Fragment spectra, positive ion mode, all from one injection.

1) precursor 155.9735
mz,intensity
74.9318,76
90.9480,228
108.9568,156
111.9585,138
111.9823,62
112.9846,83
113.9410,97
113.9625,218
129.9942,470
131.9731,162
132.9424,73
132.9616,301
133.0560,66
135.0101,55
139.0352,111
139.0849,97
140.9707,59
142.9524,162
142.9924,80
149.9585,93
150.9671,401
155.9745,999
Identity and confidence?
Reads as inorganic or metal-containing ion. A better scan would help confirm this. Retention time: 333 s.

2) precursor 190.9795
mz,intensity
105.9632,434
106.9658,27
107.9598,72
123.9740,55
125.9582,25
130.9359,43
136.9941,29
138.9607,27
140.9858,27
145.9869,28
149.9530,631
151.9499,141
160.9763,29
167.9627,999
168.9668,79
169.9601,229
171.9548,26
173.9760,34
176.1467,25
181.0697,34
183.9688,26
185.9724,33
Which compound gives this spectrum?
Reads as inorganic or metal-containing ion. Retention time: 334 s.

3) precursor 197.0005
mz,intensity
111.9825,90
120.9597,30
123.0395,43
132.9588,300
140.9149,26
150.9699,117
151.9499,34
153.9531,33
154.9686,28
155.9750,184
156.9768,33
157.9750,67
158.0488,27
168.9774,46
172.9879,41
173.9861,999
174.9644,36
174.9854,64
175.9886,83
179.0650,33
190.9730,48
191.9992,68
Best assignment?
Reads as inorganic or metal-containing ion. Retention time: 340 s.

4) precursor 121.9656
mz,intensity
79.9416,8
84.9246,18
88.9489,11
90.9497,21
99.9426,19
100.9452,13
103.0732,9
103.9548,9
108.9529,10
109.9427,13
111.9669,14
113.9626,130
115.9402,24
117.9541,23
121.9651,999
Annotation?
Reads as inorganic or metal-containing ion. Retention time: 340 s.

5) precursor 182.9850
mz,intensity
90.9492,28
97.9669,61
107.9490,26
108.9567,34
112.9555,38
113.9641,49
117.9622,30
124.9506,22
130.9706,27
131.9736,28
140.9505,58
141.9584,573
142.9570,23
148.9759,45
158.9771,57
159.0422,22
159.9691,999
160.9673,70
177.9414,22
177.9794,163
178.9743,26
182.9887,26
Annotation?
Reads as inorganic or metal-containing ion. Retention time: 360 s.

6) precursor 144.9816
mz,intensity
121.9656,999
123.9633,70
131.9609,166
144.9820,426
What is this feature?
Reads as inorganic or metal-containing ion. Retention time: 362 s.

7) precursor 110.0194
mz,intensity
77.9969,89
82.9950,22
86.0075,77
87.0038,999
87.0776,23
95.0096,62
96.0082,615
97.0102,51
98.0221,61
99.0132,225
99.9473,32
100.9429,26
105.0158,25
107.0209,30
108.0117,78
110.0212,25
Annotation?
Reads as magnesium adduct ion (MgC2H7O2Na+). Retention time: 363 s.

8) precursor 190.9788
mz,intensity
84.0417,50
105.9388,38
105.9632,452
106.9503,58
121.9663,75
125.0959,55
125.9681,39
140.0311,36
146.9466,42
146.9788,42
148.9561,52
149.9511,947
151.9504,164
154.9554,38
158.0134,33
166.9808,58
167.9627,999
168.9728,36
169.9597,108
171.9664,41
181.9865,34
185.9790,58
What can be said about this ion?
Reads as inorganic or metal-containing ion. Retention time: 365 s.

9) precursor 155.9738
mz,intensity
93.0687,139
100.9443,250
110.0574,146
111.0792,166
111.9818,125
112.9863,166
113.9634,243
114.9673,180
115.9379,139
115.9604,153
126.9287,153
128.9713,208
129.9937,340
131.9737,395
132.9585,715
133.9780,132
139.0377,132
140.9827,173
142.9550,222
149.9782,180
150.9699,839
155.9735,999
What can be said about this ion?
Reads as inorganic or metal-containing ion. Retention time: 365 s.

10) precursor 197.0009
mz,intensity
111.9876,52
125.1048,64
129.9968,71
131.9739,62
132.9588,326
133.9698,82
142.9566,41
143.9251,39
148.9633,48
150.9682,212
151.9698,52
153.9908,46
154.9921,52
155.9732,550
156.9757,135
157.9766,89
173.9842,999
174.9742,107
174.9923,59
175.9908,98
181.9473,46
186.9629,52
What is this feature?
Reads as inorganic or metal-containing ion. Retention time: 373 s.

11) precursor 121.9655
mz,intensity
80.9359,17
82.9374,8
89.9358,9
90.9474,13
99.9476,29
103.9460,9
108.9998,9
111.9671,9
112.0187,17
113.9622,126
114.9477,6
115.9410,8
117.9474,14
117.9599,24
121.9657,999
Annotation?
Reads as inorganic or metal-containing ion. A better scan would help confirm this. Retention time: 374 s.

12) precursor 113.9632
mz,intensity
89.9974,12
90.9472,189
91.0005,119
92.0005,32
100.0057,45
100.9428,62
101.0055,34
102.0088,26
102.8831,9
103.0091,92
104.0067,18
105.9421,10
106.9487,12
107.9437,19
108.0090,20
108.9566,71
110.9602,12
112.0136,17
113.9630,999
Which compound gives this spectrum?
Reads as inorganic or metal-containing ion. A better scan would help confirm this. Retention time: 379 s.

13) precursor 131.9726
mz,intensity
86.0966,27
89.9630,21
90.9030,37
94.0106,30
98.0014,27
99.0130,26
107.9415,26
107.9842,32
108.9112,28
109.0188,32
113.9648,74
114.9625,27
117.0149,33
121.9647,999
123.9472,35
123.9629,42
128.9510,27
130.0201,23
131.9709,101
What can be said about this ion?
Reads as inorganic or metal-containing ion. Retention time: 386 s.

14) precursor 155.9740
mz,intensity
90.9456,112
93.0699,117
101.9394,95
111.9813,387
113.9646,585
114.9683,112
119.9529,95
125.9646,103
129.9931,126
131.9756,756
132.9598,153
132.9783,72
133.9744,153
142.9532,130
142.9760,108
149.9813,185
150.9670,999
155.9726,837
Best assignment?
Reads as inorganic or metal-containing ion. Retention time: 392 s.

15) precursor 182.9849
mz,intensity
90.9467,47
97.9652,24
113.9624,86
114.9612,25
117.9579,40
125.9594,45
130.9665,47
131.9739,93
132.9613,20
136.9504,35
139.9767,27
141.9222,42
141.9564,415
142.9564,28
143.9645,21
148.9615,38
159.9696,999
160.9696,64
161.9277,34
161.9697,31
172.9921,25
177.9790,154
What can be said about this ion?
Reads as inorganic or metal-containing ion. Retention time: 394 s.

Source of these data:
Mass spectrometer: maXis 4G
Preparation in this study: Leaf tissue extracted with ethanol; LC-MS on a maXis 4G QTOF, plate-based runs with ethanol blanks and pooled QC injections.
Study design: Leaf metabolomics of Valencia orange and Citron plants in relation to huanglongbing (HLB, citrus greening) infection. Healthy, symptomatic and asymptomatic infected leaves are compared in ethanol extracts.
Run type: pooled QC
Data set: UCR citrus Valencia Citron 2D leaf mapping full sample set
